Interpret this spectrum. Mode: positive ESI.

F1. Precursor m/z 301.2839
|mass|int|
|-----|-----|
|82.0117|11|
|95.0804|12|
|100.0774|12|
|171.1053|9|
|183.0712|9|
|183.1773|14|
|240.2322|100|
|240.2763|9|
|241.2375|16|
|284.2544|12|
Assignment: Best ion formula, uncertain: C17H37N2O2+. A better scan would help confirm this. Retention time: 335 s.
Candidates, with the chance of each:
  0.27 lauramidopropyl dimethylamine oxide, CCCCCCCCCCCC(=O)NCCC[N+](C)(C)[O-] as [M+H]+
  0.05 3-(dodecanoylamino)propyl-hydroxy-dimethylazanium, CCCCCCCCCCCC(=O)NCCC[N+](C)(C)O as [M]+
  0.03 N-[3-(2-hydroxyethylamino)propyl]dodecanamide, CCCCCCCCCCCC(=O)NCCCNCCO as [M+H]+
  0.65 not listed
Peak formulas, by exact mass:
  240.2322 = C15H30NO+ (loss of C2H7NO)

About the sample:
Species: Homo sapiens
Acquired on: maXis
Time: day -71
Method: maXis
Clinical group: non-cystic fibrosis
Material: sputum
Data set: Rapid Response non-CF1
